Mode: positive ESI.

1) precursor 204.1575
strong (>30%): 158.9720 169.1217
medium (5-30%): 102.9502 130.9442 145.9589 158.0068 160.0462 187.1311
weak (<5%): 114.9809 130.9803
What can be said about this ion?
Best ion formula, uncertain: C10H22NO3+. Estimated probability 0.51. RT = 14.8 min.
Peaks:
- 169.1217 C10H17O2+ (H2O + NH3 lost)
- 187.1311 C10H19O3+ (NH3 lost)

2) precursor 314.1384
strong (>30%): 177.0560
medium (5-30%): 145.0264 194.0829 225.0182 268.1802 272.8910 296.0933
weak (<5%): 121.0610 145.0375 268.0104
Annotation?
Likely formula C18H19NO4 ([M+H]+, ion C18H20NO4+). Estimated probability 0.89. RT = 14.8 min.
Candidates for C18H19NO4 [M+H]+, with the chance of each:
- 46% COc1ccc(C=CC(=O)NCCc2ccc(O)cc2)cc1O
- 34% feruloyltyramine, COc1cc(C=CC(=O)NCCc2ccc(O)cc2)ccc1O
- 20% none of these
Peaks:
- 177.0560 C10H9O3+
- 194.0829 C10H12NO3+

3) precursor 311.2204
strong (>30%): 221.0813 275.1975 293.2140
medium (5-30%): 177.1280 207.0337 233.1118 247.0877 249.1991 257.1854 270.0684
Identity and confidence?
Best ion formula, uncertain: C18H31O4+. A better scan would help confirm this. RT = 14.8 min

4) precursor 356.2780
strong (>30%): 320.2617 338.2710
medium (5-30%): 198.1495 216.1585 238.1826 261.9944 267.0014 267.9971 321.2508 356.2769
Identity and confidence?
Best ion formula, uncertain: C20H38NO4+. Another ion of the same compound would help confirm this. Estimated probability 0.71. RT = 14.8 min.
Peaks:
- 198.1495 C11H20NO2+
- 216.1585 C11H22NO3+
- 238.1826 C14H24NO2+
- 320.2617 C20H34NO2+ (2 H2O lost)
- 338.2710 C20H36NO3+ (H2O lost)
- 356.2769 C20H38NO4+ precursor

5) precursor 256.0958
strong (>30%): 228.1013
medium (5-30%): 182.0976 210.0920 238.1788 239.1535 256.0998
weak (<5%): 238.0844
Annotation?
Likely formula C15H13NO3 ([M+H]+, ion C15H14NO3+). Estimated probability 0.82. RT = 14.9 min.
Peaks:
- 182.0976 C13H12N+ (C2H2O3 lost)
- 210.0920 C14H12NO+ (CH2O2 lost)
- 228.1013 C14H14NO2+ (CO lost)
- 238.0844 C15H12NO2+ (H2O lost)
- 256.0998 C15H14NO3+ precursor

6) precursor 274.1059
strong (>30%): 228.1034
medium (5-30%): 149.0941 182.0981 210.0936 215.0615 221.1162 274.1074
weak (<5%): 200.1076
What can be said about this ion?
Best ion formula, uncertain: C15H16NO4+. Another ion of the same compound would help confirm this. Estimated probability 0.66. RT = 14.9 min.
Peaks:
- 182.0981 C13H12N+ (C2H4O4 lost)
- 210.0936 C14H12NO+ (CH2O2 + H2O lost)
- 228.1034 C14H14NO2+ (CH2O2 lost)
- 274.1074 C15H16NO4+ precursor

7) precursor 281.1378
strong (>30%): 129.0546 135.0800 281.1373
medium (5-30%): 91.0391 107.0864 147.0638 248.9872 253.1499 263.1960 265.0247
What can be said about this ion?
Best ion formula, uncertain: C15H21O5+. Estimated probability 0.80. RT = 14.9 min.
Peaks:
- 91.0391 C3H7O3+
- 107.0864 C8H11+
- 129.0546 C6H9O3+
- 135.0800 C9H11O+
- 147.0638 C6H11O4+
- 281.1373 C15H21O5+ precursor

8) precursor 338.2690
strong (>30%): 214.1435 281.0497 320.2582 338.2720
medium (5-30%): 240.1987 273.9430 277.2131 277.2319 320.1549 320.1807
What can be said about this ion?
Best ion formula, uncertain: C20H36NO3+. Estimated probability 0.83. RT = 14.9 min.
Peaks:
- 214.1435 C11H20NO3+
- 240.1987 C14H26NO2+ (C6H10O lost)
- 320.2582 C20H34NO2+ (H2O lost)
- 338.2720 C20H36NO3+ precursor

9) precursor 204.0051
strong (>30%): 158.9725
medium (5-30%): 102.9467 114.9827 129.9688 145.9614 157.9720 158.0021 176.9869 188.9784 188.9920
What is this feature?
Reads as inorganic or metal-containing ion. Estimated probability 0.80. RT = 14.9 min

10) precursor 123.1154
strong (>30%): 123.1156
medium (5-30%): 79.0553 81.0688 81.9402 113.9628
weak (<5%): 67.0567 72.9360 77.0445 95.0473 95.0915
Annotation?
The ion is C9H15+. May be an in-source fragment. RT = 15.0 min

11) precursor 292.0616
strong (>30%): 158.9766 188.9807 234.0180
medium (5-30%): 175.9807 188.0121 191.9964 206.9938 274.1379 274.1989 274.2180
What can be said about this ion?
Best ion formula, uncertain: C17H10NO4+. Another ion of the same compound would help confirm this. RT = 15.0 min

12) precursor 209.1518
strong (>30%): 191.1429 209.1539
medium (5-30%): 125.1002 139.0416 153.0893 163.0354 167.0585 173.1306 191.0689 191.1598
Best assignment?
Best ion formula, uncertain: C13H21O2+. RT = 15.1 min

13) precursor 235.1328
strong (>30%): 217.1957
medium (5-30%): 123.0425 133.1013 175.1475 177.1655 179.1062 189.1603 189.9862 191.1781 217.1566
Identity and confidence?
Best ion formula, uncertain: C14H19O3+. The call may need more than this one scan. RT = 15.1 min

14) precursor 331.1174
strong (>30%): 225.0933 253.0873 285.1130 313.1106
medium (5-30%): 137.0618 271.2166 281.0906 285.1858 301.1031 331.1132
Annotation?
Likely formula C18H18O6 ([M+H]+, ion C18H19O6+). Estimated probability 0.77. RT = 15.1 min.
Peaks:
- 137.0618 C8H9O2+
- 225.0933 C15H13O2+
- 253.0873 C16H13O3+ (C2H6O3 lost)
- 285.1130 C17H17O4+ (CH2O2 lost)
- 313.1106 C18H17O5+ (H2O lost)

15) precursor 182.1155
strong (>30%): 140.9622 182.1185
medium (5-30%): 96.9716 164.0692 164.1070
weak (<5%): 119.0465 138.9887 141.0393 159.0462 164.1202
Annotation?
Best ion formula, uncertain: C10H16NO2+. RT = 15.2 min

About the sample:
Sample origin: Aspergillus sydowii
Acquired on: TripleTOF 5600
Preparation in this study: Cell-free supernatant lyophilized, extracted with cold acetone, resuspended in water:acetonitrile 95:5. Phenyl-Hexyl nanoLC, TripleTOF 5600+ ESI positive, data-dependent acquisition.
Sample: time: 4 days; method: TripleTOF 5600+ positive, Phenyl-Hexyl nanoLC; strain: EXF-12860; material: culture supernatant; treatment: 5.13 M NaCl
Dataset: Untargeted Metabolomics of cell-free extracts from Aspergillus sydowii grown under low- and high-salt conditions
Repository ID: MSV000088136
